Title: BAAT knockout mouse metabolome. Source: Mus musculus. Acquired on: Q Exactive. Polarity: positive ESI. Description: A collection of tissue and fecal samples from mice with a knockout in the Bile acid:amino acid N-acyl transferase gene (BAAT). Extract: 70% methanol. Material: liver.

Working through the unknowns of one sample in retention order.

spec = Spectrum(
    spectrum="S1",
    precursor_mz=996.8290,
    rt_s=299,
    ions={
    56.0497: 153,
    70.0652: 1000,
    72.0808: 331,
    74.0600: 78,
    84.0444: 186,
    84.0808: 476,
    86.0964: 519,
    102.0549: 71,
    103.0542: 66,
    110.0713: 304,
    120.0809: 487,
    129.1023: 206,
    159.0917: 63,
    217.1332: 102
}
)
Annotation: By mass alone: 159.0917 C10H11N2+, 110.0713 C5H8N3+, 103.0542 C8H7+, 102.0549 C4H8NO2+, 86.0964 C5H12N+, 84.0808 C5H10N+, 84.0444 C4H6NO+, 74.0600 C3H8NO+, 72.0808 C4H10N+, 70.0652 C4H8N+, 56.0497 C3H6N+.

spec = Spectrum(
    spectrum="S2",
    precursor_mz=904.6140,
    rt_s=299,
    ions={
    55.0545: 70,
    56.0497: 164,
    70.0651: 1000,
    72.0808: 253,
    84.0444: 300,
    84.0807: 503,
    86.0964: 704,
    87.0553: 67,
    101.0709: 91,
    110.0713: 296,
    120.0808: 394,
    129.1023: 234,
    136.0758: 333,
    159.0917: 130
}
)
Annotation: Tentatively the lipid CAR 16:2;O3 (C23H41NO7, [2M+NH4]+). Another ion of the same compound would help confirm this.
Assigned peaks: m/z 55.0545 C4H7+; m/z 56.0497 C3H6N+; m/z 70.0651 C4H8N+; m/z 72.0808 C4H10N+; m/z 84.0444 C4H6NO+; m/z 84.0807 C5H10N+; m/z 86.0964 C5H12N+; m/z 87.0553 C3H7N2O+; m/z 101.0709 C4H9N2O+; m/z 110.0713 C5H8N3+; m/z 136.0758 C8H10NO+; m/z 159.0917 C10H11N2+

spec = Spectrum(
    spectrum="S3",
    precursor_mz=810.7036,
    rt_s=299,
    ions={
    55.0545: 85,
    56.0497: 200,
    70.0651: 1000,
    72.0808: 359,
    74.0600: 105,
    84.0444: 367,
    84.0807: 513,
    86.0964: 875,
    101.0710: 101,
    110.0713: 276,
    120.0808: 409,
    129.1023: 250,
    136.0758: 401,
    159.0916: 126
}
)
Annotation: By mass alone: 159.0916 C10H11N2+, 136.0758 C8H10NO+, 110.0713 C5H8N3+, 101.0710 C4H9N2O+, 86.0964 C5H12N+, 84.0807 C5H10N+, 84.0444 C4H6NO+, 74.0600 C3H8NO+, 72.0808 C4H10N+, 70.0651 C4H8N+, 56.0497 C3H6N+, 55.0545 C4H7+.

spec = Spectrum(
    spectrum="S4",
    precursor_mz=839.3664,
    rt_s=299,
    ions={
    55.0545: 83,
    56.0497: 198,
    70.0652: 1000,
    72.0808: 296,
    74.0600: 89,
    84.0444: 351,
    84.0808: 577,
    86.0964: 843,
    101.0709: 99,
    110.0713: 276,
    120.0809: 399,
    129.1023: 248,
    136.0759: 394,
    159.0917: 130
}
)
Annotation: By mass alone: 159.0917 C10H11N2+, 136.0759 C8H10NO+, 110.0713 C5H8N3+, 101.0709 C4H9N2O+, 86.0964 C5H12N+, 84.0808 C5H10N+, 84.0444 C4H6NO+, 74.0600 C3H8NO+, 72.0808 C4H10N+, 70.0652 C4H8N+, 56.0497 C3H6N+, 55.0545 C4H7+.

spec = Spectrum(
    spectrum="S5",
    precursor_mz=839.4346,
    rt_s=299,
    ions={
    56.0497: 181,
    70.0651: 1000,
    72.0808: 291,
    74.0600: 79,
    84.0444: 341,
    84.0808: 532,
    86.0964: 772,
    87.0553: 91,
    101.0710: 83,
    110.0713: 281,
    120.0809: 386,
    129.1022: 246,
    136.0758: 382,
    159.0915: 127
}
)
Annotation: By mass alone: 159.0915 C10H11N2+, 136.0758 C8H10NO+, 110.0713 C5H8N3+, 101.0710 C4H9N2O+, 87.0553 C3H7N2O+, 86.0964 C5H12N+, 84.0808 C5H10N+, 84.0444 C4H6NO+, 74.0600 C3H8NO+, 72.0808 C4H10N+, 70.0651 C4H8N+, 56.0497 C3H6N+.

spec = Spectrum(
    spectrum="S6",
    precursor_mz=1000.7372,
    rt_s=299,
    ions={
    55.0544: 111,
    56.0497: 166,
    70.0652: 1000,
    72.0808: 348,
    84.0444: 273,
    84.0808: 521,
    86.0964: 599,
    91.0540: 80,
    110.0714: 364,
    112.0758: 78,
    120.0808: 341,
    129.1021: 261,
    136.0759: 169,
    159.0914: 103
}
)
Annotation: By mass alone: 159.0914 C10H11N2+, 136.0759 C8H10NO+, 112.0758 C6H10NO+, 110.0714 C5H8N3+, 91.0540 C7H7+, 86.0964 C5H12N+, 84.0808 C5H10N+, 84.0444 C4H6NO+, 72.0808 C4H10N+, 70.0652 C4H8N+, 56.0497 C3H6N+, 55.0544 C4H7+.

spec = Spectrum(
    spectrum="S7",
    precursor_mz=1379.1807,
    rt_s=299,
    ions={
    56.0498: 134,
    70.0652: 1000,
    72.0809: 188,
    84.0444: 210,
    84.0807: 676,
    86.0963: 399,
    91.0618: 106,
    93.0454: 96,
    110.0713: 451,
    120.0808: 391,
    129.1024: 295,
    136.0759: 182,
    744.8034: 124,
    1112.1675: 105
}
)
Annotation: By mass alone: 136.0759 C8H10NO+, 110.0713 C5H8N3+, 86.0963 C5H12N+, 84.0807 C5H10N+, 84.0444 C4H6NO+, 72.0809 C4H10N+, 70.0652 C4H8N+, 56.0498 C3H6N+.

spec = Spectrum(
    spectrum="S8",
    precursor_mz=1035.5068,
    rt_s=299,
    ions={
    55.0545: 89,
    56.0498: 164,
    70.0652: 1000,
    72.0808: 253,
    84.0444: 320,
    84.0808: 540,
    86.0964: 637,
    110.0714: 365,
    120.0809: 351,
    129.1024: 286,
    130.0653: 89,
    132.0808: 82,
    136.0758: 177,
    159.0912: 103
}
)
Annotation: By mass alone: 159.0912 C10H11N2+, 136.0758 C8H10NO+, 132.0808 C9H10N+, 130.0653 C9H8N+, 110.0714 C5H8N3+, 86.0964 C5H12N+, 84.0808 C5H10N+, 84.0444 C4H6NO+, 72.0808 C4H10N+, 70.0652 C4H8N+, 56.0498 C3H6N+, 55.0545 C4H7+.

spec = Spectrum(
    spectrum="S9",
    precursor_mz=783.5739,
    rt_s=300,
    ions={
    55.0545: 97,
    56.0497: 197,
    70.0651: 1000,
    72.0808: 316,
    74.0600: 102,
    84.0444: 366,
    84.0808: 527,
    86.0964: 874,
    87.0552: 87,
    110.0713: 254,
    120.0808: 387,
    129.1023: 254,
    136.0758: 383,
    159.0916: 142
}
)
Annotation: By mass alone: 159.0916 C10H11N2+, 136.0758 C8H10NO+, 110.0713 C5H8N3+, 87.0552 C3H7N2O+, 86.0964 C5H12N+, 84.0808 C5H10N+, 84.0444 C4H6NO+, 74.0600 C3H8NO+, 72.0808 C4H10N+, 70.0651 C4H8N+, 56.0497 C3H6N+, 55.0545 C4H7+.

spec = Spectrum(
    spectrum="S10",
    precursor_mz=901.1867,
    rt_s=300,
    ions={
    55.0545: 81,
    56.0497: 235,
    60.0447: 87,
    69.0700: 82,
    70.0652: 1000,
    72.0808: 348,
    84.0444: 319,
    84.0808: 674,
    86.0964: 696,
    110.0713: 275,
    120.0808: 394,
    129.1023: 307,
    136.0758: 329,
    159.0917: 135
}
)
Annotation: By mass alone: 159.0917 C10H11N2+, 136.0758 C8H10NO+, 110.0713 C5H8N3+, 86.0964 C5H12N+, 84.0808 C5H10N+, 84.0444 C4H6NO+, 72.0808 C4H10N+, 70.0652 C4H8N+, 69.0700 C5H9+, 60.0447 C2H6NO+, 56.0497 C3H6N+, 55.0545 C4H7+.

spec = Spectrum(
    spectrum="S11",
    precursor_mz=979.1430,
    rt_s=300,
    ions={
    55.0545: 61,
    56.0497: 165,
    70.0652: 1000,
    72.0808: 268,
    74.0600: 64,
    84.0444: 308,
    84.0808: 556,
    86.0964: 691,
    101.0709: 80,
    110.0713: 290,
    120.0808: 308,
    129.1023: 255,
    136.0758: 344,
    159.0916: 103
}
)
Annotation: By mass alone: 159.0916 C10H11N2+, 136.0758 C8H10NO+, 110.0713 C5H8N3+, 101.0709 C4H9N2O+, 86.0964 C5H12N+, 84.0808 C5H10N+, 84.0444 C4H6NO+, 74.0600 C3H8NO+, 72.0808 C4H10N+, 70.0652 C4H8N+, 56.0497 C3H6N+, 55.0545 C4H7+.

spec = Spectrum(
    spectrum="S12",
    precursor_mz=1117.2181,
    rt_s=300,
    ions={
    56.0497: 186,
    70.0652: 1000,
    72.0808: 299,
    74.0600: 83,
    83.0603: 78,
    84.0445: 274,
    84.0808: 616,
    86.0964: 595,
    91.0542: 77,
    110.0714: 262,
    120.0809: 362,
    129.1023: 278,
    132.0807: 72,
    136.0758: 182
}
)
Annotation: By mass alone: 136.0758 C8H10NO+, 132.0807 C9H10N+, 110.0714 C5H8N3+, 91.0542 C7H7+, 86.0964 C5H12N+, 84.0808 C5H10N+, 84.0445 C4H6NO+, 83.0603 C4H7N2+, 74.0600 C3H8NO+, 72.0808 C4H10N+, 70.0652 C4H8N+, 56.0497 C3H6N+.

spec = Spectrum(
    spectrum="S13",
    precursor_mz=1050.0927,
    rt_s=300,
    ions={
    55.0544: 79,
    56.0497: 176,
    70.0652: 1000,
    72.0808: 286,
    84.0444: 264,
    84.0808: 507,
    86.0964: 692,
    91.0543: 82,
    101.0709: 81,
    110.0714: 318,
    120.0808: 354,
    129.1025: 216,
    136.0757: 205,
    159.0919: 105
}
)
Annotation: By mass alone: 159.0919 C10H11N2+, 136.0757 C8H10NO+, 110.0714 C5H8N3+, 101.0709 C4H9N2O+, 91.0543 C7H7+, 86.0964 C5H12N+, 84.0808 C5H10N+, 84.0444 C4H6NO+, 72.0808 C4H10N+, 70.0652 C4H8N+, 56.0497 C3H6N+, 55.0544 C4H7+.

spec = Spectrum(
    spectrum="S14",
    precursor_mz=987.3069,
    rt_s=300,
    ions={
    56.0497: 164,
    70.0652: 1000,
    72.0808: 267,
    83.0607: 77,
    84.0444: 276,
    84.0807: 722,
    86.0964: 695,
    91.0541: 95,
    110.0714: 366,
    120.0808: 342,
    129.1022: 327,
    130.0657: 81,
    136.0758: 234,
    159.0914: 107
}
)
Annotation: By mass alone: 159.0914 C10H11N2+, 136.0758 C8H10NO+, 130.0657 C9H8N+, 110.0714 C5H8N3+, 91.0541 C7H7+, 86.0964 C5H12N+, 84.0807 C5H10N+, 84.0444 C4H6NO+, 83.0607 C4H7N2+, 72.0808 C4H10N+, 70.0652 C4H8N+, 56.0497 C3H6N+.

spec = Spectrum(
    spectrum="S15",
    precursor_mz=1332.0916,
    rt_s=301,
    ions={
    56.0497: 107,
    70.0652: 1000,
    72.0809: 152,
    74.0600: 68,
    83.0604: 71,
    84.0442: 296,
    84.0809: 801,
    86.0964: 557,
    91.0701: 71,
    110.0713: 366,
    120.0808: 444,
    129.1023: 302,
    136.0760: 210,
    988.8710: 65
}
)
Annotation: By mass alone: 136.0760 C8H10NO+, 110.0713 C5H8N3+, 86.0964 C5H12N+, 84.0809 C5H10N+, 84.0442 C4H6NO+, 83.0604 C4H7N2+, 74.0600 C3H8NO+, 72.0809 C4H10N+, 70.0652 C4H8N+, 56.0497 C3H6N+.

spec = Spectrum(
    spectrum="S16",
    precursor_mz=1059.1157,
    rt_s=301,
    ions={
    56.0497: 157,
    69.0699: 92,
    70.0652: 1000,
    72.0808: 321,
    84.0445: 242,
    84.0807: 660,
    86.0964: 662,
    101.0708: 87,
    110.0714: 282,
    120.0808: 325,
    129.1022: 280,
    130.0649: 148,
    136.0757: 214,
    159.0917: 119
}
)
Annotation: By mass alone: 159.0917 C10H11N2+, 136.0757 C8H10NO+, 130.0649 C9H8N+, 110.0714 C5H8N3+, 101.0708 C4H9N2O+, 86.0964 C5H12N+, 84.0807 C5H10N+, 84.0445 C4H6NO+, 72.0808 C4H10N+, 70.0652 C4H8N+, 69.0699 C5H9+, 56.0497 C3H6N+.

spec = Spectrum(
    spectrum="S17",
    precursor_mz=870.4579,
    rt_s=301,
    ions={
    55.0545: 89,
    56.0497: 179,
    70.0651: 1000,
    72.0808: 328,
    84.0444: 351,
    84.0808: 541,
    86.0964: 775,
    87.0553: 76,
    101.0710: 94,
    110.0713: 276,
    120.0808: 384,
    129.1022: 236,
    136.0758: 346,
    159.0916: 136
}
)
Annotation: By mass alone: 159.0916 C10H11N2+, 136.0758 C8H10NO+, 110.0713 C5H8N3+, 101.0710 C4H9N2O+, 87.0553 C3H7N2O+, 86.0964 C5H12N+, 84.0808 C5H10N+, 84.0444 C4H6NO+, 72.0808 C4H10N+, 70.0651 C4H8N+, 56.0497 C3H6N+, 55.0545 C4H7+.

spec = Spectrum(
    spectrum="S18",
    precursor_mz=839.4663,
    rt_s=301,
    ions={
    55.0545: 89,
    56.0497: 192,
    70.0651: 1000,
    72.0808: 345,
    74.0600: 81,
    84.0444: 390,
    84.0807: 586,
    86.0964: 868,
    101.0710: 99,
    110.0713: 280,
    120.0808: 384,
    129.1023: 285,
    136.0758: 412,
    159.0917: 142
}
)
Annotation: By mass alone: 159.0917 C10H11N2+, 136.0758 C8H10NO+, 110.0713 C5H8N3+, 101.0710 C4H9N2O+, 86.0964 C5H12N+, 84.0807 C5H10N+, 84.0444 C4H6NO+, 74.0600 C3H8NO+, 72.0808 C4H10N+, 70.0651 C4H8N+, 56.0497 C3H6N+, 55.0545 C4H7+.

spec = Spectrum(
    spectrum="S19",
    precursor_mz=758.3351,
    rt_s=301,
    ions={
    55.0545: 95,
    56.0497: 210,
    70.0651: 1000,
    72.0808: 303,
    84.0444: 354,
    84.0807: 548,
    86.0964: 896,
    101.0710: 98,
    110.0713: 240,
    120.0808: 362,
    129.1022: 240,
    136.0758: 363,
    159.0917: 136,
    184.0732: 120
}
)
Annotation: By mass alone: 159.0917 C10H11N2+, 136.0758 C8H10NO+, 110.0713 C5H8N3+, 101.0710 C4H9N2O+, 86.0964 C5H12N+, 84.0807 C5H10N+, 84.0444 C4H6NO+, 72.0808 C4H10N+, 70.0651 C4H8N+, 56.0497 C3H6N+, 55.0545 C4H7+.

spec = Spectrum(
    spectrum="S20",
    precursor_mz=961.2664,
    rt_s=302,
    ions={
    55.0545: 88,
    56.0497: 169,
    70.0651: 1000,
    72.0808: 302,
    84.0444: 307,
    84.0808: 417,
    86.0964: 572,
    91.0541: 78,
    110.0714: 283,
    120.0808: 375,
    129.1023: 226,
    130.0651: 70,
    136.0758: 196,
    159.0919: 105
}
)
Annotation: By mass alone: 159.0919 C10H11N2+, 136.0758 C8H10NO+, 130.0651 C9H8N+, 110.0714 C5H8N3+, 91.0541 C7H7+, 86.0964 C5H12N+, 84.0808 C5H10N+, 84.0444 C4H6NO+, 72.0808 C4H10N+, 70.0651 C4H8N+, 56.0497 C3H6N+, 55.0545 C4H7+.

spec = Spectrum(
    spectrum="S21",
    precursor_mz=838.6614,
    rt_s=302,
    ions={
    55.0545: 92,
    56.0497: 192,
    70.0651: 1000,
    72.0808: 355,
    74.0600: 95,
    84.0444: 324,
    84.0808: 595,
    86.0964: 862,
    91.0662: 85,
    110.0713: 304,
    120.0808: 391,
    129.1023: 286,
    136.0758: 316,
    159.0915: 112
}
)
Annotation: By mass alone: 159.0915 C10H11N2+, 136.0758 C8H10NO+, 110.0713 C5H8N3+, 86.0964 C5H12N+, 84.0808 C5H10N+, 84.0444 C4H6NO+, 74.0600 C3H8NO+, 72.0808 C4H10N+, 70.0651 C4H8N+, 56.0497 C3H6N+, 55.0545 C4H7+.

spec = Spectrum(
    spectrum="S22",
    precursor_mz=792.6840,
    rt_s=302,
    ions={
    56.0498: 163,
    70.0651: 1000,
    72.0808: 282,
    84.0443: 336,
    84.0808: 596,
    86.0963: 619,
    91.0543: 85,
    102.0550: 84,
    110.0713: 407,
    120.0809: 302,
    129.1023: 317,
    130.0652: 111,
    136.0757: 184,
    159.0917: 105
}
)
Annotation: By mass alone: 159.0917 C10H11N2+, 136.0757 C8H10NO+, 130.0652 C9H8N+, 110.0713 C5H8N3+, 102.0550 C4H8NO2+, 91.0543 C7H7+, 86.0963 C5H12N+, 84.0808 C5H10N+, 84.0443 C4H6NO+, 72.0808 C4H10N+, 70.0651 C4H8N+, 56.0498 C3H6N+.

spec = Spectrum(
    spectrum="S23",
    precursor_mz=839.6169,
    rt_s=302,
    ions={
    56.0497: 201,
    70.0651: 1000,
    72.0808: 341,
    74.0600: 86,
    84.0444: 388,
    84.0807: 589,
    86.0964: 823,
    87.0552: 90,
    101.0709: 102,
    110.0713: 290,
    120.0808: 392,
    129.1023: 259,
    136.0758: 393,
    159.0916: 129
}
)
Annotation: By mass alone: 159.0916 C10H11N2+, 136.0758 C8H10NO+, 110.0713 C5H8N3+, 101.0709 C4H9N2O+, 87.0552 C3H7N2O+, 86.0964 C5H12N+, 84.0807 C5H10N+, 84.0444 C4H6NO+, 74.0600 C3H8NO+, 72.0808 C4H10N+, 70.0651 C4H8N+, 56.0497 C3H6N+.

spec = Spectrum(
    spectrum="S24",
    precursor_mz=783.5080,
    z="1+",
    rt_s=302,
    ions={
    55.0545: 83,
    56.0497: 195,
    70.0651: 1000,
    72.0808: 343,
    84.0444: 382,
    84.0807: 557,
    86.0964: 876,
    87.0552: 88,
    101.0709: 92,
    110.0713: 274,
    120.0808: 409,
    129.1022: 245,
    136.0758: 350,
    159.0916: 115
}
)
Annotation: By mass alone: 159.0916 C10H11N2+, 136.0758 C8H10NO+, 110.0713 C5H8N3+, 101.0709 C4H9N2O+, 87.0552 C3H7N2O+, 86.0964 C5H12N+, 84.0807 C5H10N+, 84.0444 C4H6NO+, 72.0808 C4H10N+, 70.0651 C4H8N+, 56.0497 C3H6N+, 55.0545 C4H7+.

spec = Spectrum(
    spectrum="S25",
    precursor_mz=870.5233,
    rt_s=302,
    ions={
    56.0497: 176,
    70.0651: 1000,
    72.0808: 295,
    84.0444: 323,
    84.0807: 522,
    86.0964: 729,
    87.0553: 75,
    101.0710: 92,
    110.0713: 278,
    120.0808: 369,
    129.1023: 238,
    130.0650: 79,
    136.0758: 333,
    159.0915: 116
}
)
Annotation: By mass alone: 159.0915 C10H11N2+, 136.0758 C8H10NO+, 130.0650 C9H8N+, 110.0713 C5H8N3+, 101.0710 C4H9N2O+, 87.0553 C3H7N2O+, 86.0964 C5H12N+, 84.0807 C5H10N+, 84.0444 C4H6NO+, 72.0808 C4H10N+, 70.0651 C4H8N+, 56.0497 C3H6N+.

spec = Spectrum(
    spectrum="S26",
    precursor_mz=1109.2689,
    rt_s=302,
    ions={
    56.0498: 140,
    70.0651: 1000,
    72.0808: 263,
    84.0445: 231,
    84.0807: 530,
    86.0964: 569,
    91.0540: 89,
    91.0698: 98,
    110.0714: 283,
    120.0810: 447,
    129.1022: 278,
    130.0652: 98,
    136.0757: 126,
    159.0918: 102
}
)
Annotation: By mass alone: 159.0918 C10H11N2+, 136.0757 C8H10NO+, 130.0652 C9H8N+, 110.0714 C5H8N3+, 91.0540 C7H7+, 86.0964 C5H12N+, 84.0807 C5H10N+, 84.0445 C4H6NO+, 72.0808 C4H10N+, 70.0651 C4H8N+, 56.0498 C3H6N+.

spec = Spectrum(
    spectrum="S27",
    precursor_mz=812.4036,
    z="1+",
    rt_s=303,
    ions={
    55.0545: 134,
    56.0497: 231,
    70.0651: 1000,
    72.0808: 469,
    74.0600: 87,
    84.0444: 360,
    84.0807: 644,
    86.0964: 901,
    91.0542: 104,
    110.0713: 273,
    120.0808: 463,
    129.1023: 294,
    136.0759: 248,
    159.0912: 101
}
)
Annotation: By mass alone: 159.0912 C10H11N2+, 136.0759 C8H10NO+, 110.0713 C5H8N3+, 91.0542 C7H7+, 86.0964 C5H12N+, 84.0807 C5H10N+, 84.0444 C4H6NO+, 74.0600 C3H8NO+, 72.0808 C4H10N+, 70.0651 C4H8N+, 56.0497 C3H6N+, 55.0545 C4H7+.

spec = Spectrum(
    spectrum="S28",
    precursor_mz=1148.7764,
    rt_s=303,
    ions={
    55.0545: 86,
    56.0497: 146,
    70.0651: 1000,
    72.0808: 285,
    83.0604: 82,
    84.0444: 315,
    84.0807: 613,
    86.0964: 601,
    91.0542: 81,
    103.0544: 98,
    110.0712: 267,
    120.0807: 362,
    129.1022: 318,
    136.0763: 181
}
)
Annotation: By mass alone: 136.0763 C8H10NO+, 110.0712 C5H8N3+, 103.0544 C8H7+, 91.0542 C7H7+, 86.0964 C5H12N+, 84.0807 C5H10N+, 84.0444 C4H6NO+, 83.0604 C4H7N2+, 72.0808 C4H10N+, 70.0651 C4H8N+, 56.0497 C3H6N+, 55.0545 C4H7+.

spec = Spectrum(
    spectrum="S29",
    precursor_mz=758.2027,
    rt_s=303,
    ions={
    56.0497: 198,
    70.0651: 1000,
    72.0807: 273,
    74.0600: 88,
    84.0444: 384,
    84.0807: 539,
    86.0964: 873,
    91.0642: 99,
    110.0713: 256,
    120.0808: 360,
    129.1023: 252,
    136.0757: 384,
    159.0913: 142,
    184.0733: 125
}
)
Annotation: By mass alone: 159.0913 C10H11N2+, 136.0757 C8H10NO+, 110.0713 C5H8N3+, 86.0964 C5H12N+, 84.0807 C5H10N+, 84.0444 C4H6NO+, 74.0600 C3H8NO+, 72.0807 C4H10N+, 70.0651 C4H8N+, 56.0497 C3H6N+.
